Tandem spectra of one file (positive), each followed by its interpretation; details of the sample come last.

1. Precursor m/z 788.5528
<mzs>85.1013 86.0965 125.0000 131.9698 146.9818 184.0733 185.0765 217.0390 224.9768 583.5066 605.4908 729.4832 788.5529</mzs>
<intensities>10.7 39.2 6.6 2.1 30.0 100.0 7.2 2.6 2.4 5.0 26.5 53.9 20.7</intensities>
<annotation>"C6H13+" "C5H12N+" "" "" "C2H5NaO4P+" "" "" "" "" "" "" "C41H71NaO7P+ loss of C3H9N" "C44H80NNaO7P+ precursor"</annotation>
Call: Best ion formula, uncertain: C44H80NNaO7P+. Likely class: Glycerophospholipids. This scan alone may not settle the call. RT 9.4 min.

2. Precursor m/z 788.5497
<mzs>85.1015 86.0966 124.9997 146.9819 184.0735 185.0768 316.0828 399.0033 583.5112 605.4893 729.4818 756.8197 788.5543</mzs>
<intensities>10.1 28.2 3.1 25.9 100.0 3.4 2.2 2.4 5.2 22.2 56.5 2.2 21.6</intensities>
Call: Small ions: 86.0966 C5H12N+, 85.1015 C6H13+. Formula: undetermined. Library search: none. RT 9.4 min.

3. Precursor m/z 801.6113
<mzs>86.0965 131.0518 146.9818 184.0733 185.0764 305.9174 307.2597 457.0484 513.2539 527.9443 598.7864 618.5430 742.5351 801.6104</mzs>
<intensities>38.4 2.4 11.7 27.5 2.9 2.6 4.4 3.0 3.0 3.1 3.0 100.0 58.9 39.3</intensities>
<annotation>"C5H12N+" "" "C2H5NaO4P+" "" "" "" "" "" "" "" "" "" "C39H78NNaO8P+ loss of C3H9N" "C42H87N2NaO8P+ precursor"</annotation>
Call: Ion C42H87N2NaO8P+, likely [M+Na]+ of C42H87N2O8P; structure open. Likely class: Sphingolipids. RT 9.5 min.

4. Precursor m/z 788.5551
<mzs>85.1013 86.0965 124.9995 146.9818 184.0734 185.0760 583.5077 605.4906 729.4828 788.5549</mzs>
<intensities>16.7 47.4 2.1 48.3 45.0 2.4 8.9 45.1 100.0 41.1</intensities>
<annotation>"C6H13+" "C5H12N+" "" "C2H5NaO4P+" "" "" "" "" "C41H71NaO7P+ loss of C3H9N" "C44H80NNaO7P+ precursor"</annotation>
Call: Ion C44H80NNaO7P+, likely [M+Na]+ of C44H80NO7P; structure open. Likely class: Glycerophospholipids. RT 9.5 min.

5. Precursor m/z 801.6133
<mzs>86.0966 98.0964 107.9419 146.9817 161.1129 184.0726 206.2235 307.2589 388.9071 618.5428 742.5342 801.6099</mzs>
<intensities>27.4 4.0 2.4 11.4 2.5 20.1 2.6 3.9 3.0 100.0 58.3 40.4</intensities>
<annotation>"C5H12N+" "" "" "C2H5NaO4P+" "" "" "" "" "" "" "C39H78NNaO8P+ loss of C3H9N" "C42H87N2NaO8P+ precursor"</annotation>
Call: Ion C42H87N2NaO8P+, likely [M+Na]+ of C42H87N2O8P; structure open. Likely class: Sphingolipids. RT 9.5 min.

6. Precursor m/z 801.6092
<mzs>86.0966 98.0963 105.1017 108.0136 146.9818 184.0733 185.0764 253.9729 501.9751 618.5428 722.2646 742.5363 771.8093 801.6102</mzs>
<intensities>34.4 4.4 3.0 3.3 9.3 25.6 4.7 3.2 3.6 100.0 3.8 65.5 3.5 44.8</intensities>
<annotation>"C5H12N+" "C6H12N+" "" "" "C2H5NaO4P+" "" "" "" "" "" "" "C39H78NNaO8P+ loss of C3H9N" "" "C42H87N2NaO8P+ precursor"</annotation>
Call: Ion C42H87N2NaO8P+, likely [M+Na]+ of C42H87N2O8P; structure open. Likely class: Sphingolipids. RT 9.5 min.

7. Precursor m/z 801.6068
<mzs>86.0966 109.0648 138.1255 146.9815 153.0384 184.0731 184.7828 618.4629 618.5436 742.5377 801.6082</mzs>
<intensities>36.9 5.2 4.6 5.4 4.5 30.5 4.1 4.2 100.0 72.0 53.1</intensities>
<annotation>"C5H12N+" "C7H9O+" "C7H17NNa+" "C2H5NaO4P+" "" "" "" "" "" "C39H78NNaO8P+ loss of C3H9N" "C42H87N2NaO8P+ precursor"</annotation>
Call: Ion C42H87N2NaO8P+, likely [M+Na]+ of C42H87N2O8P; structure open. Likely class: Sphingolipids. RT 9.6 min.

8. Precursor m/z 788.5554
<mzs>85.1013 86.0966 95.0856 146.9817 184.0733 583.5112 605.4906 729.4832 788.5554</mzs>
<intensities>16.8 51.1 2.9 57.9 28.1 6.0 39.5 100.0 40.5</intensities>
<annotation>"C6H13+" "C5H12N+" "" "C2H5NaO4P+" "" "" "" "C41H71NaO7P+ loss of C3H9N" "C44H80NNaO7P+ precursor"</annotation>
Call: Ion C44H80NNaO7P+, likely [M+Na]+ of C44H80NO7P; structure open. Likely class: Glycerophospholipids. RT 9.7 min.

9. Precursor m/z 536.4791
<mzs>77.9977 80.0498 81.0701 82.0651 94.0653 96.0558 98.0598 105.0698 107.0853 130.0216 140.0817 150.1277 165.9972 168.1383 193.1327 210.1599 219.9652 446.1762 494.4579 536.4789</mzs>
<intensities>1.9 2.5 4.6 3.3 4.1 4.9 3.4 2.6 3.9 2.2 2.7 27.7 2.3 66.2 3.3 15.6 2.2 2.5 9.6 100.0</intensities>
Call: Candidate ion formulas, none certain: C32H62N3O3+ (score 0.52, explains 87%). The first would be C32H61N3O3 as [M+H]+. Under C32H62N3O3+: main product ions: 494.4579 C31H60NO3+, 210.1599 C11H20N3O+, 193.1327 C11H17N2O+, 168.1383 C10H18NO+, 150.1277 C10H16N+, 140.0817 C6H10N3O+, 107.0853 C8H11+, 98.0598 C5H8NO+, 96.0558 C4H6N3+, 94.0653 C6H8N+, 82.0651 C5H8N+, 81.0701 C6H9+. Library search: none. RT 9.8 min.

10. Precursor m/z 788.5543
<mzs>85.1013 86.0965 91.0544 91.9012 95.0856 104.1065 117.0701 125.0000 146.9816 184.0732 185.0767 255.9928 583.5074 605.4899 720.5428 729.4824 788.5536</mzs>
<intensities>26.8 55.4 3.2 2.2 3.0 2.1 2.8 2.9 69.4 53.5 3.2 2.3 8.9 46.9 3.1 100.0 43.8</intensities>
<annotation>"C6H13+" "C5H12N+" "" "" "" "" "" "" "C2H5NaO4P+" "" "" "" "" "" "" "C41H71NaO7P+ loss of C3H9N" "C44H80NNaO7P+ precursor"</annotation>
Call: Ion C44H80NNaO7P+, likely [M+Na]+ of C44H80NO7P; structure open. Likely class: Glycerophospholipids. RT 9.8 min.

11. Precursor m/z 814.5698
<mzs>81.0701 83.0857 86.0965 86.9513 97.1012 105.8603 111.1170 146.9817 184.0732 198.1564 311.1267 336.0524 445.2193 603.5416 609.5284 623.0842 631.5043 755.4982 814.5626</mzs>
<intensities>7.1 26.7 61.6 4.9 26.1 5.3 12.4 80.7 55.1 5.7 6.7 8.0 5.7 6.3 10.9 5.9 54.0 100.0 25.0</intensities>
<annotation>"C6H9+" "C6H11+" "C5H12N+" "" "C7H13+" "" "C8H15+" "C2H5NaO4P+" "" "" "" "" "" "" "" "" "" "C43H73NaO7P+ loss of C3H9N" ""</annotation>
Call: Probably PC O-38:6, C46H82NO7P, as [M+Na]+. RT 9.8 min.

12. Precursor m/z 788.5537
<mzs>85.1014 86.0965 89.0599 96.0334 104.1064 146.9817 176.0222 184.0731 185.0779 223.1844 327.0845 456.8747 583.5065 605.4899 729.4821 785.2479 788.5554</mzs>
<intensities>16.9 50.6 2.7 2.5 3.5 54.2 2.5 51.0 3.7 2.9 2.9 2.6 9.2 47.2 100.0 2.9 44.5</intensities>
<annotation>"C6H13+" "C5H12N+" "" "" "" "C2H5NaO4P+" "" "" "" "" "" "" "" "" "C41H71NaO7P+ loss of C3H9N" "" "C44H80NNaO7P+ precursor"</annotation>
Call: Ion C44H80NNaO7P+, likely [M+Na]+ of C44H80NO7P; structure open. Likely class: Glycerophospholipids. RT 9.9 min.

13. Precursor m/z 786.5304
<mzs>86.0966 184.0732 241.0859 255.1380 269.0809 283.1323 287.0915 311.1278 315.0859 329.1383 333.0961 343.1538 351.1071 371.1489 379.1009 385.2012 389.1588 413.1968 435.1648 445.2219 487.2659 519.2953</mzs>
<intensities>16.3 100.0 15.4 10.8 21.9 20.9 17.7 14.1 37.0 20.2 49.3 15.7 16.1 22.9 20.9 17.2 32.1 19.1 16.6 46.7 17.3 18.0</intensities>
<annotation>"C5H12N+" "C5H15NO4P+" "C15H13O3+" "C17H19O2+" "C16H13O4+" "" "C16H15O5+" "C19H19O4+" "" "C19H21O5+" "" "" "" "" "" "C23H29O5+" "" "C24H29O6+" "C18H30NO9P+•" "C18H38O10P+" "C21H44O10P+" "C25H46NO8P+•"</annotation>
Call: Best ion formula, uncertain: C42H77NO10P+. This scan alone may not settle the call. RT 9.9 min.

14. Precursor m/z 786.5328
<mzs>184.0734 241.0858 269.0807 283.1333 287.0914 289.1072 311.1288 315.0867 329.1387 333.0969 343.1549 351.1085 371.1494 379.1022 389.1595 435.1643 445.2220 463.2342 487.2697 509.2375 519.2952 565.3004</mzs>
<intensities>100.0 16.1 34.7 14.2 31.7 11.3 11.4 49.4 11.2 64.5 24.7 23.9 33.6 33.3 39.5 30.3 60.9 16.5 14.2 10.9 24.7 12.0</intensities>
<annotation>"C5H15NO4P+" "C15H13O3+" "C16H13O4+" "C18H19O3+" "C16H15O5+" "C16H17O5+" "C19H19O4+" "C17H15O6+" "C19H21O5+" "C17H17O7+" "C20H23O5+" "" "C21H23O6+" "" "" "C18H30NO9P+•" "" "C21H38NO8P+•" "" "C22H40NO10P+•" "C25H46NO8P+•" "C26H48NO10P+•"</annotation>
Call: Best ion formula, uncertain: C42H77NO10P+. This scan alone may not settle the call. RT 9.9 min.

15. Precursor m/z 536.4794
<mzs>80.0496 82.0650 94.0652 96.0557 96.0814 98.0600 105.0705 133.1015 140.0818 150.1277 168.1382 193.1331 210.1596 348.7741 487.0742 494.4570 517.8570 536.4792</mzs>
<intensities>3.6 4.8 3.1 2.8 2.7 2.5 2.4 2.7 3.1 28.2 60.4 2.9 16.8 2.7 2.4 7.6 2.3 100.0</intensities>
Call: Candidate ion formulas, none certain: C32H62N3O3+ (score 0.56, explains 89%). The first would be C32H61N3O3 as [M+H]+. Under C32H62N3O3+: fragment formulas: 494.4570 C31H60NO3+, 210.1596 C11H20N3O+, 193.1331 C11H17N2O+, 168.1382 C10H18NO+, 150.1277 C10H16N+, 140.0818 C6H10N3O+, 133.1015 C10H13+, 98.0600 C5H8NO+, 96.0814 C6H10N+, 96.0557 C4H6N3+, 94.0652 C6H8N+, 82.0650 C5H8N+, 80.0496 C5H6N+. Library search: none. RT 9.9 min.

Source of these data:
Organism: Tunicata
Instrument: Q Exactive
Preparation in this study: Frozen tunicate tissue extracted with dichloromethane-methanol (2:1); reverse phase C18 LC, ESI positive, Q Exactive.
This injection: method: C18 reverse phase, ESI positive, Q Exactive; material: tunicate tissue; strain: Didemnum sp - Black and cream patch; extract: dichloromethane-methanol (2:1)
Data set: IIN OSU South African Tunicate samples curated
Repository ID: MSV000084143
